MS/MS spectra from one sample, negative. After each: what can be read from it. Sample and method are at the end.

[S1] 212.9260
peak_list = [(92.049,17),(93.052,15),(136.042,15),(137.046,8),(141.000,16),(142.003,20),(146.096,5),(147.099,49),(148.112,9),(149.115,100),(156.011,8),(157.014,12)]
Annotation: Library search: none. No formula scored well. The spectrum may be mixed. Eluted at 299 s. CE 30.

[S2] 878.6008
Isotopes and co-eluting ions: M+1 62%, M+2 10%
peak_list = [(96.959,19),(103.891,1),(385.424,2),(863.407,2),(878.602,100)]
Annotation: C46H88NO12S-; most likely C46H89NO12S as [M-H]-. No structure assigned. Class: Sphingolipids. This scan alone may not settle the call. (p = 0.92). Eluted at 318 s. CE 30.

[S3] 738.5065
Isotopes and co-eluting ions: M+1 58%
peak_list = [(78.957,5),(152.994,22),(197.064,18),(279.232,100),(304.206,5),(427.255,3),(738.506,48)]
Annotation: C41H73NO8P-; most likely C41H74NO8P as [M-H]-. No structure assigned. Class: Glycerophospholipids. (p = 0.98). Eluted at 218 s. CE 30.
Candidates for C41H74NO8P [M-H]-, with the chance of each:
  LNAPE 18:2/N-18:2, CCCCCC=CCC=CCCCCCCCC(=O)NCCOP(=O)(O)OCC(O)COC(=O)CCCCCCCC=CCC=CCCCCC (30%)
  none of these (70%)

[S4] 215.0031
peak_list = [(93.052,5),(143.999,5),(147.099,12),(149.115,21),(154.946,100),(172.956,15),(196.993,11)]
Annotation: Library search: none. Formula candidates: C10H9Cl2O- (score 0.65, explains 42%). Top candidate: [M-H]- of C10H10Cl2O. Under C10H9Cl2O-: main product ions: 196.993 C10H7Cl2-, 172.956 C7H3Cl2O-. The spectrum may be mixed. Eluted at 209 s. CE 30.

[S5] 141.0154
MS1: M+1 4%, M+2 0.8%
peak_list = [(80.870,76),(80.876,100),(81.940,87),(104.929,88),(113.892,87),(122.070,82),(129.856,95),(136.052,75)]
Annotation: Likely inorganic or metal-containing ion. (p = 0.65). Eluted at 677 s. CE 30.

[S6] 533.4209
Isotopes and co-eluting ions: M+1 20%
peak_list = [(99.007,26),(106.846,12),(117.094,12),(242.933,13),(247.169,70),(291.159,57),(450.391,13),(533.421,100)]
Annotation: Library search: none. Formula candidates: C33H57O5- (score 0.40, explains 60%). Eluted at 292 s. CE 30.

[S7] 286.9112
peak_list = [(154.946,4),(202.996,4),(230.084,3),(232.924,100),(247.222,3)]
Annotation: Likely inorganic or metal-containing ion. (p = 0.65). Eluted at 483 s. CE 30.

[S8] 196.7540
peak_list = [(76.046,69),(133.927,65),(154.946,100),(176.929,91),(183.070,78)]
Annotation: Likely inorganic or metal-containing ion. (p = 0.65). Eluted at 411 s. CE 30.

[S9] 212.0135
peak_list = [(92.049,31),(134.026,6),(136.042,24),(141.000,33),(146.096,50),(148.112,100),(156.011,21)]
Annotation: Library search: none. No formula scored well. The spectrum may be mixed. Eluted at 644 s. CE 30.

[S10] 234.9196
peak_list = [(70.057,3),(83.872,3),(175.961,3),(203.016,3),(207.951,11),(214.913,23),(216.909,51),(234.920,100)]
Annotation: Likely inorganic or metal-containing ion. (p = 0.80) The spectrum may be mixed. Eluted at 423 s. CE 30.

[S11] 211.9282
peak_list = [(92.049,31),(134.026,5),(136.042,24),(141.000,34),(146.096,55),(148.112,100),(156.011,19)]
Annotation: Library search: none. No formula scored well. The spectrum may be mixed. Eluted at 758 s. CE 30.

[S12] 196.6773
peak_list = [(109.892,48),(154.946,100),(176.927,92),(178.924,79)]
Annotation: Likely inorganic or metal-containing ion. (p = 0.65) The spectrum may be mixed. Eluted at 382 s. CE 30.

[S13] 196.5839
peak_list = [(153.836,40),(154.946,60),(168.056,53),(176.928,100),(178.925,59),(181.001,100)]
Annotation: Likely inorganic or metal-containing ion. (p = 0.65). Eluted at 411 s. CE 30.

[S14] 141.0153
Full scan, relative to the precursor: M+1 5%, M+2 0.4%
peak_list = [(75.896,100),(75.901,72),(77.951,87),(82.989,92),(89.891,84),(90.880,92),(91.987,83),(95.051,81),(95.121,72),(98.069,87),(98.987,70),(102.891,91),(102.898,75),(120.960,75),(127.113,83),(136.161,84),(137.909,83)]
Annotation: Likely inorganic or metal-containing ion. (p = 0.65). Eluted at 258 s. CE 30.

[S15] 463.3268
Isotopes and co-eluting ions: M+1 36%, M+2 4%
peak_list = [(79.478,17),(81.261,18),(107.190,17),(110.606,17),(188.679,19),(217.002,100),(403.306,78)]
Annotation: Best ion formula, uncertain: C24H47O8-. This scan alone may not settle the call. Some main peaks are unassigned, so the spectrum may be mixed. Eluted at 736 s. CE 30.

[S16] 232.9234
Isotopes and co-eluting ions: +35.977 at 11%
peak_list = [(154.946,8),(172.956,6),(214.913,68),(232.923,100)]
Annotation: Likely inorganic or metal-containing ion. (p = 0.80). Eluted at 214 s. CE 30.

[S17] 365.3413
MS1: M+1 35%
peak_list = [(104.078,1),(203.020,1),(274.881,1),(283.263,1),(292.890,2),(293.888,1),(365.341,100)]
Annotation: The ion is C24H45O2-. This scan alone may not settle the call. Eluted at 267 s. CE 30.

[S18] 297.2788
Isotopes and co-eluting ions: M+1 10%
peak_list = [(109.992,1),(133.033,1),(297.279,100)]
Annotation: The ion is C19H37O2-. This scan alone may not settle the call. Eluted at 209 s. CE 30.

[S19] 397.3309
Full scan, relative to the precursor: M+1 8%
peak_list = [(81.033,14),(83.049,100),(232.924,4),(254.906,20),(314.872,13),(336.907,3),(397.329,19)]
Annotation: C24H45O4-; most likely C24H46O4 as [M-H]-. No structure assigned. Some main peaks are unassigned, so the spectrum may be mixed. Eluted at 214 s. CE 30.

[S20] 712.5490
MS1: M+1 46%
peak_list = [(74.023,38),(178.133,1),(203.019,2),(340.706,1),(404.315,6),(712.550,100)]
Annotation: C44H74NO6-; most likely C44H75NO6 as [M-H]-. No structure assigned. Eluted at 219 s. CE 30.

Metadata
Organism or sample type: Homo sapiens
Acquired on: Thermo Q Exactive Plus Orbitrap
Study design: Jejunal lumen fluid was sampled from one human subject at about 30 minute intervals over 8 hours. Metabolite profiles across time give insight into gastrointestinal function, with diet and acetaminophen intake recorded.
Material: jejunum lumen supernatant
Time: time point 20
Method: CSH, negative mode
This injection: factor: Time point 20
Data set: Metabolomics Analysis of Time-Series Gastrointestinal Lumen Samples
